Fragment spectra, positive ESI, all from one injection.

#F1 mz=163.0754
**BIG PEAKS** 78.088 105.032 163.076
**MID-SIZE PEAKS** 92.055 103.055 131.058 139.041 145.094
The ion is C10H11O2+. Possibly formed in the source. Retention 4.2 min.

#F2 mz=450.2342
**BIG PEAKS** 155.070 [C8H11O3+] 433.207 [C20H33O10+ (loss of NH3)]
**MID-SIZE PEAKS** 111.045 [C6H7O2+] 173.080 [C8H13O4+] 217.109 [C13H15NO2+•] 227.130 261.137 345.155 [C16H25O8+] 389.180 [C18H29O9+ (loss of C2H7NO)] 390.185 413.217 434.211 435.208 450.236 [C20H36NO10+ precursor]
[M+NH4]+ of C20H32O10, probably 1,4,7,14,17,20-hexaoxacyclohexacosane-8,13,21,26-tetrone, O=C1CCCCC(=O)OCCOCCOC(=O)CCCCC(=O)OCCOCCO1. Likely class: Carboxylic acids and derivatives. Confidence 0.71. Retention 4.2 min.
Ranked candidates for C20H32O10 [M+NH4]+: 1,4,7,14,17,20-hexaoxacyclohexacosane-8,13,21,26-tetrone, O=C1CCCCC(=O)OCCOCCOC(=O)CCCCC(=O)OCCOCCO1: 71%; something else: 29%

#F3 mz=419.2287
**BIG PEAKS** 213.112 [C11H17O4+] 227.129 [C12H19O4+] 231.122 [C11H19O5+] 245.139 [C12H21O5+] 401.216 [C20H33O8+ (loss of H2O)] 402.225 [C20H34O8+•]
**MID-SIZE PEAKS** 111.079 [C7H11O+] 125.096 [C8H13O+] 157.085 [C8H13O3+] 171.105 189.111 [C9H17O4+] 383.207 [C20H31O7+ (loss of 2 H2O)] 384.212 [C20H32O7+•] 387.236
Best ion formula, uncertain: C20H35O9+. Retention 4.2 min.

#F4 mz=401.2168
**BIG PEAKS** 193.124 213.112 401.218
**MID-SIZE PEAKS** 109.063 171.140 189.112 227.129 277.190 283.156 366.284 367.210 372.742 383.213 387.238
Best ion formula, uncertain: C20H33O8+. A better scan would help confirm this. Much of the strong signal is not assigned to this ion. Retention 4.2 min.

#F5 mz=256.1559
**BIG PEAKS** 163.075 [C10H11O2+ (loss of C3H11NO2)]
**MID-SIZE PEAKS** 105.033 [C7H5O+] 113.100 117.092 [C6H13O2+] 129.911 164.081 166.196 168.075 217.145 [C11H21O4+ (loss of C2HN)] 219.221 239.128 [C13H19O4+ (loss of NH3)] 240.131 240.167 241.142
Likely formula C13H18O4 ([M+NH4]+, ion C13H22NO4+). A better scan would help confirm this. Confidence 0.80. Retention 4.3 min.

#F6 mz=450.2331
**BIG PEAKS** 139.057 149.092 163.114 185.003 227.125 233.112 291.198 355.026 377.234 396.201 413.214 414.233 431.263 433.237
The ion is C20H36NO10+. A better scan would help confirm this. Much of the strong signal is not assigned to this ion. Retention 4.3 min.

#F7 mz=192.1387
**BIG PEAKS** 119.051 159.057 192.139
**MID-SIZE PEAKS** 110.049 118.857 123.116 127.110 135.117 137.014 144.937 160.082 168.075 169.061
The ion is C12H18NO+. A better scan would help confirm this. Much of the strong signal is not assigned to this ion. Retention 4.3 min.

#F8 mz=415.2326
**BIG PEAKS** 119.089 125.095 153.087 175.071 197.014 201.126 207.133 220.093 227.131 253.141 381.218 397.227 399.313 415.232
Best ion formula, uncertain: C21H35O8+. A better scan would help confirm this. Much of the strong signal is not assigned to this ion. Retention 4.4 min.

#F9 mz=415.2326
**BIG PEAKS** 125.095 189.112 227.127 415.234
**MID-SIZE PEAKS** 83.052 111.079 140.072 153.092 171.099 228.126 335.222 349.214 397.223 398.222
The ion is C21H35O8+. A better scan would help confirm this. Retention 4.5 min.

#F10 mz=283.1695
**BIG PEAKS** 107.050 [C7H7O+] 189.127 [C13H17O+ (loss of C6H6O)]
**MID-SIZE PEAKS** 109.103 111.082 123.079 133.065 [C9H9O+] 147.081 [C10H11O+] 167.102 190.132 236.093 264.111 265.141 266.210 283.171 [C19H23O2+ precursor]
Likely formula C19H22O2 ([M+H]+, ion C19H23O2+). Confidence 0.80. Retention 4.5 min.

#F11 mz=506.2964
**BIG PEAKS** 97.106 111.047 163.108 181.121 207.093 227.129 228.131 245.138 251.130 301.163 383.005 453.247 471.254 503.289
Best ion formula, uncertain: C24H44NO10+. A better scan would help confirm this. Retention 4.5 min.

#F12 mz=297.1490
**BIG PEAKS** 107.048 [C7H7O+]
**MID-SIZE PEAKS** 99.043 [C5H7O2+] 101.926 131.085 [C10H11+] 133.067 137.097 169.097 177.142 191.111 197.072 210.012 222.002 279.163 295.221
Likely formula C19H20O3 ([M+H]+, ion C19H21O3+). Confidence 0.82. Retention 4.5 min.
Ranked candidates for C19H20O3 [M+H]+: Platyphyllenone, O=C(C=CCCc1ccc(O)cc1)CCc1ccc(O)cc1: 13%; something else: 87%

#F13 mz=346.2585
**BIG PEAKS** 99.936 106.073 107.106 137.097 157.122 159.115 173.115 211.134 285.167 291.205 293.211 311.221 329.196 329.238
Best ion formula, uncertain: C18H36NO5+. Much of the strong signal is not assigned to this ion. Retention 4.5 min.

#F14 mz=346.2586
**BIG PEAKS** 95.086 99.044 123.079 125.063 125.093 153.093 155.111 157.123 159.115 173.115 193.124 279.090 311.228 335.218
Best ion formula, uncertain: C18H36NO5+. A better scan would help confirm this. Much of the strong signal is not assigned to this ion. Retention 4.6 min.

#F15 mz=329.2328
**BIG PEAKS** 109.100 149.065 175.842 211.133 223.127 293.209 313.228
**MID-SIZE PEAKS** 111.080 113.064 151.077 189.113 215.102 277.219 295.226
Best ion formula, uncertain: C18H33O5+. Much of the strong signal is not assigned to this ion. Retention 4.6 min.

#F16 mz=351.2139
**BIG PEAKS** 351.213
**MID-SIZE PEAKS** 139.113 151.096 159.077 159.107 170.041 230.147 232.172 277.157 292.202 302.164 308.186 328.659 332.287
Best ion formula, uncertain: C20H31O5+. A better scan would help confirm this. Much of the strong signal is not assigned to this ion. Retention 4.6 min.

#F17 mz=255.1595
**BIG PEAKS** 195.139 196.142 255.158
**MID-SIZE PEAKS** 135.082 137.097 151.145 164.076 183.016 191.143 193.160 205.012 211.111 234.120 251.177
Best ion formula, uncertain: C14H23O4+. A better scan would help confirm this. Retention 4.6 min.

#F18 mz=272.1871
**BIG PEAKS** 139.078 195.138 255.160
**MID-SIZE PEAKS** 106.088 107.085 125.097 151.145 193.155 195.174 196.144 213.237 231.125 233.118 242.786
Best ion formula, uncertain: C14H26NO4+. A better scan would help confirm this. Retention 4.6 min.

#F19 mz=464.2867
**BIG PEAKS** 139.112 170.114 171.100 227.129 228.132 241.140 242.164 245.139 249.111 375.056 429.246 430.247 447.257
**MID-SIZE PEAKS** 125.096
No formula scored well. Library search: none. Retention 4.7 min.

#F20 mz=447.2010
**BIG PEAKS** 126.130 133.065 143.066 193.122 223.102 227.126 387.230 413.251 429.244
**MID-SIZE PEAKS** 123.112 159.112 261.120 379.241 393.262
Best ion formula, uncertain: C24H31O8+. Much of the strong signal is not assigned to this ion. Retention 4.7 min.

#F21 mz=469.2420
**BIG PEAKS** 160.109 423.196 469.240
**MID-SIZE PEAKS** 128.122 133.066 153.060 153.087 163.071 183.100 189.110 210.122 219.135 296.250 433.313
Best ion formula, uncertain: C22H38NaO9+. Another ion of the same compound would help confirm this. Retention 4.7 min.

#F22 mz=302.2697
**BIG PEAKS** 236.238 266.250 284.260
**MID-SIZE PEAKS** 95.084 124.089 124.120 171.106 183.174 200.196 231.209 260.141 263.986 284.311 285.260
Best ion formula, uncertain: C17H36NO3+. Retention 4.7 min.

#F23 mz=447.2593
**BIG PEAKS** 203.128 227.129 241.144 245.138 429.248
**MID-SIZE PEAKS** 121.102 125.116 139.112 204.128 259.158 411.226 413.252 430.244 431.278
Best ion formula, uncertain: C22H39O9+. A better scan would help confirm this. Retention 4.7 min.

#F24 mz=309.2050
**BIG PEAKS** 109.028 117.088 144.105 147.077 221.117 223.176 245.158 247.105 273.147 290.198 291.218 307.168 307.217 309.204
Best ion formula, uncertain: C18H29O4+. A better scan would help confirm this. Much of the strong signal is not assigned to this ion. Retention 4.7 min.

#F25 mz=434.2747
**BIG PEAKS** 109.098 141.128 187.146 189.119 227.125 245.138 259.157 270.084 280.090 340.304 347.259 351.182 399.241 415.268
Best ion formula, uncertain: C21H40NO8+. A better scan would help confirm this. Much of the strong signal is not assigned to this ion. Retention 4.8 min.

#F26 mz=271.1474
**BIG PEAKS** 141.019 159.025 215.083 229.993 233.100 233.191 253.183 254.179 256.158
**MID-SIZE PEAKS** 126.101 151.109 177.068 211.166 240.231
Precursor loses C4H8 to 215.083. No formula scored well. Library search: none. Retention 4.8 min.

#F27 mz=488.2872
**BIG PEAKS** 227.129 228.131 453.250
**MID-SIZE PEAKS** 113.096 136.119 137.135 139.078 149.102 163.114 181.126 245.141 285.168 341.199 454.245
Precursor loses H2O + NH3 to 453.250. No formula scored well. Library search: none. Retention 4.9 min.

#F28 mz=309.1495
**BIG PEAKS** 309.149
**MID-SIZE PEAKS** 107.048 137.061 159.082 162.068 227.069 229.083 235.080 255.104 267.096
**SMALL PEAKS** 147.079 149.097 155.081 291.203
Best ion formula, uncertain: C20H21O3+. A better scan would help confirm this. Retention 4.9 min.

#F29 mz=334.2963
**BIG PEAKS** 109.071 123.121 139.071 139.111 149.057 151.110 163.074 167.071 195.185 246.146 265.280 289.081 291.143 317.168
Best ion formula, uncertain: C18H40NO4+. A better scan would help confirm this. Much of the strong signal is not assigned to this ion. Retention 5.0 min.

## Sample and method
Source given for the study: Homo sapiens
Acquired on: maXis
Preparation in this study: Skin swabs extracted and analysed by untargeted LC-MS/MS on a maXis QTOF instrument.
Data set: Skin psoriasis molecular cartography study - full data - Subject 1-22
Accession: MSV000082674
